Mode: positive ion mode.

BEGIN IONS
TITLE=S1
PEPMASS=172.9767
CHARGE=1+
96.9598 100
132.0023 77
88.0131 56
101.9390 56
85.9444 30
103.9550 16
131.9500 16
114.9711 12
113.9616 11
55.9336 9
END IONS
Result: Reads as inorganic or metal-containing ion. Eluted at 1.5 min.

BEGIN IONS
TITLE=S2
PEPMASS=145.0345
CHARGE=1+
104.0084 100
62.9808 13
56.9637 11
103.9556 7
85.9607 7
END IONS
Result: Reads as inorganic or metal-containing ion. This scan alone may not settle the call. Eluted at 1.4 min.

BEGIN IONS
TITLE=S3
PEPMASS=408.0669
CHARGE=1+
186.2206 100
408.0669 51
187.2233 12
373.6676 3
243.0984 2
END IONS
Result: Best ion formula, uncertain: C19H15NNaO8+. This ion alone may not settle the call. Much of the strong signal is not assigned to this ion. Eluted at 1.4 min.

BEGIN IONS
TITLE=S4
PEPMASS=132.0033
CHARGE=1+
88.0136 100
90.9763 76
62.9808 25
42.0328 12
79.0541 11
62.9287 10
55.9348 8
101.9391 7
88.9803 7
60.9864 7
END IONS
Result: Reads as inorganic or metal-containing ion. This scan alone may not settle the call. Eluted at 1.5 min.

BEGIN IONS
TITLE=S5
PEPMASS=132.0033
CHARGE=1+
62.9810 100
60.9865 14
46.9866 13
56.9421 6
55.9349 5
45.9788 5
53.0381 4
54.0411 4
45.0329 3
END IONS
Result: Reads as inorganic or metal-containing ion. Eluted at 1.5 min.

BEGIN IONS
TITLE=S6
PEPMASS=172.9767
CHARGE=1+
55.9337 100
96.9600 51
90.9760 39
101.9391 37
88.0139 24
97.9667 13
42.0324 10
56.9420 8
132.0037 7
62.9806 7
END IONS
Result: Reads as inorganic or metal-containing ion. Eluted at 1.5 min.

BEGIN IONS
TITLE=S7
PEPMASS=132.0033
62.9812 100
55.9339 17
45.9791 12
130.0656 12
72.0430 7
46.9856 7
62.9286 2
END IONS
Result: Reads as inorganic or metal-containing ion. Eluted at 1.4 min.

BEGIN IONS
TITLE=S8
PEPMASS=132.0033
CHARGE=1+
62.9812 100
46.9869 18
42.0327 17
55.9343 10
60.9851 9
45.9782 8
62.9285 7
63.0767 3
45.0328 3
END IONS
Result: Reads as inorganic or metal-containing ion. Eluted at 1.5 min.

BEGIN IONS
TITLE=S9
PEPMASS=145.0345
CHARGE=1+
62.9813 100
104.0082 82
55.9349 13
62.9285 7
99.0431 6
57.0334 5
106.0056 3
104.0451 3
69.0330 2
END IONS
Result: Reads as inorganic or metal-containing ion. This scan alone may not settle the call. Eluted at 1.5 min.

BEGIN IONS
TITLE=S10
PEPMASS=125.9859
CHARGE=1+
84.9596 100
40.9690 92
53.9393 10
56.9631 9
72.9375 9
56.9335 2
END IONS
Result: Reads as inorganic or metal-containing ion. Eluted at 1.5 min.

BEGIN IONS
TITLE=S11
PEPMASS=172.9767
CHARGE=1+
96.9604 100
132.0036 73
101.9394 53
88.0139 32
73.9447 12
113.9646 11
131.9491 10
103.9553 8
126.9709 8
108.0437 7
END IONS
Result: Reads as inorganic or metal-containing ion. Eluted at 1.4 min.

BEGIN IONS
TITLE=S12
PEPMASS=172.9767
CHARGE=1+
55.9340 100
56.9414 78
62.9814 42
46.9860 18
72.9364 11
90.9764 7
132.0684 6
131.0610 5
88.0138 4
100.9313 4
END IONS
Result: Reads as inorganic or metal-containing ion. Eluted at 1.4 min.

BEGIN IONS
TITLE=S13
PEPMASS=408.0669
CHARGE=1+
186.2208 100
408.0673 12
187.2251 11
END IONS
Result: Best ion formula, uncertain: C19H15NNaO8+. This ion alone may not settle the call. Much of the strong signal is not assigned to this ion. Eluted at 1.4 min.

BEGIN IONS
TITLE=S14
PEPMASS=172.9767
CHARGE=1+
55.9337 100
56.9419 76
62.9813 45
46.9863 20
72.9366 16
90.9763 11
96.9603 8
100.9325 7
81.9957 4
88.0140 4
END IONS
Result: Reads as inorganic or metal-containing ion. Eluted at 1.4 min.

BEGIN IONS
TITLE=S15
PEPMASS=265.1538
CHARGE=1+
72.0806 100 C4H10N+
55.0541 69 C4H7+
120.0795 15 C8H10N+
103.0541 9 C8H7+
53.0371 4 C4H5+
77.0386 2
END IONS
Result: [M+H]+ of C14H20N2O3; probably Valylphenylalanine, CC(C)C(N)C(=O)NC(Cc1ccccc1)C(=O)O or a near isomer. This scan alone may not settle the call. Eluted at 1.5 min.
Possible structures for C14H20N2O3 [M+H]+ (probability): Valylphenylalanine, CC(C)C(N)C(=O)NC(Cc1ccccc1)C(=O)O 0.72; other 0.28

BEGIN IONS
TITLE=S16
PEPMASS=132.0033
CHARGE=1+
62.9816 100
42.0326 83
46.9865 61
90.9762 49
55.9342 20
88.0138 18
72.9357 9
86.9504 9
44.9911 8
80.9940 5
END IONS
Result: Reads as inorganic or metal-containing ion. Eluted at 1.5 min.

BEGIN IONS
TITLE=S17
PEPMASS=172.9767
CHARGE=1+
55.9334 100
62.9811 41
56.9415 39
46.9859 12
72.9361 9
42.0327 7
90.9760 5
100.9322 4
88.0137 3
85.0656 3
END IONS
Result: Reads as inorganic or metal-containing ion. Eluted at 1.5 min.

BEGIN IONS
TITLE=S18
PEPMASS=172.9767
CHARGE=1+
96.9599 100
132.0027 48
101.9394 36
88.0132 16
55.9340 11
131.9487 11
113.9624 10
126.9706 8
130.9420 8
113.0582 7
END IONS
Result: Reads as inorganic or metal-containing ion. Eluted at 1.4 min.

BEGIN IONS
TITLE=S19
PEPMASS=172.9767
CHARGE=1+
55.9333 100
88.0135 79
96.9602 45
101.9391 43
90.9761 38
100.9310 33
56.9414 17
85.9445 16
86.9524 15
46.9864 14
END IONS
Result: Reads as inorganic or metal-containing ion. Eluted at 1.4 min.

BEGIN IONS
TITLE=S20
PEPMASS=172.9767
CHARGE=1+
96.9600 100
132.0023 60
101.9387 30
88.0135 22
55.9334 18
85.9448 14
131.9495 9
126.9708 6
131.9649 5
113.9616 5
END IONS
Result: Reads as inorganic or metal-containing ion. Eluted at 1.5 min.

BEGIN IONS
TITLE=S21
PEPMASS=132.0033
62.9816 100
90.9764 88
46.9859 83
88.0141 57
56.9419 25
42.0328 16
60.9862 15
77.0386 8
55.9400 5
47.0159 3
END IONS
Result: Reads as inorganic or metal-containing ion. Eluted at 1.4 min.

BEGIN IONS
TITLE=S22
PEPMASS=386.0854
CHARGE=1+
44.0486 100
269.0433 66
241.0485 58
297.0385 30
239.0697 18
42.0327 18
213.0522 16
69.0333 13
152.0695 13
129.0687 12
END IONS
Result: Reads as metal adduct ion. Eluted at 1.4 min.

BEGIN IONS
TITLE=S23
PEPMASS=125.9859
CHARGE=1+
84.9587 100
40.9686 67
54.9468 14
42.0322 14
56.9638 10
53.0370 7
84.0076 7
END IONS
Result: Reads as inorganic or metal-containing ion. Eluted at 1.5 min.

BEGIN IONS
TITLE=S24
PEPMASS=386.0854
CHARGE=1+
241.0497 100 C14H9O4+
44.0484 98 C2H6N+
269.0407 77 C15H9O5+
297.0395 65 C16H9O6+ (loss of C3H7NO2)
195.0780 58 C14H11O+
135.0431 40 C8H7O2+
70.0644 38 C4H8N+
165.0700 31 C13H9+
42.0329 31 C2H4N+
225.0536 29 C14H9O3+
END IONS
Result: Best ion formula, uncertain: C19H16NO8+. Eluted at 1.4 min.
Possible structures for C19H15NO8 [M+H]+ (probability): O=C(O)CN(CC(=O)O)Cc1cc2c(c(O)c1O)C(=O)c1ccccc1C2=O 0.33; other 0.67

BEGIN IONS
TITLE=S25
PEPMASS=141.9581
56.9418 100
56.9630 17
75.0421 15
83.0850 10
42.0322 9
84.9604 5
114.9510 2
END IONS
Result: Reads as inorganic or metal-containing ion. Eluted at 1.5 min.

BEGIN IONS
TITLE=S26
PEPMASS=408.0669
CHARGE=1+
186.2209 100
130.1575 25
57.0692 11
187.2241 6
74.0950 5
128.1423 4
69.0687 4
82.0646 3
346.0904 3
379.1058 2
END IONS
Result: Best ion formula, uncertain: C19H15NNaO8+. This ion alone may not settle the call. Much of the strong signal is not assigned to this ion. Eluted at 1.4 min.

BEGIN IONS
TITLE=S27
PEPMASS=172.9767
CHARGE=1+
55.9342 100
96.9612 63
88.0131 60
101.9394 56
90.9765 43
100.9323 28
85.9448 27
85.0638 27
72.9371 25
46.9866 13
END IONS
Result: Reads as inorganic or metal-containing ion. Eluted at 1.4 min.

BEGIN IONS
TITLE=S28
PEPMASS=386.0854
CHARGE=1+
368.0757 100 C19H14NO7+ (loss of H2O)
340.0810 21 C18H14NO6+ (loss of CH2O2)
44.0483 18 C2H6N+
297.0385 14 C16H9O6+ (loss of C3H7NO2)
386.0844 11 C19H16NO8+ (precursor)
112.0386 8 C5H6NO2+
325.0332 7 C17H9O7+ (loss of C2H7NO)
312.0812 7
269.0431 7 C15H9O5+
322.0688 7 C18H12NO5+ (loss of CH2O2 + H2O)
END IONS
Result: Best ion formula, uncertain: C19H16NO8+. Eluted at 1.4 min.

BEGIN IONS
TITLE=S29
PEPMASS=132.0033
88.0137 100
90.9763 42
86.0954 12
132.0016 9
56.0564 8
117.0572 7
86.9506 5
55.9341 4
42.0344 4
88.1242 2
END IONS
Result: Reads as salt cluster ion (C3H4NO2Na2+). This scan alone may not settle the call. Eluted at 1.4 min.

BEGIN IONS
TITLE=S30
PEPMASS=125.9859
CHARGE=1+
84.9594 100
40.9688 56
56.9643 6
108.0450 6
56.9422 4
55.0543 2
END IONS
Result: Reads as inorganic or metal-containing ion. Eluted at 1.4 min.

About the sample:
Species: Penicillium atrosanguineum
Acquired on: 6545 Q-TOF LC/MS
Strain: 34669
Genotype: wild type
Medium: MEA-OX
Extract: methanol 1:1
Time: 11 days
Title: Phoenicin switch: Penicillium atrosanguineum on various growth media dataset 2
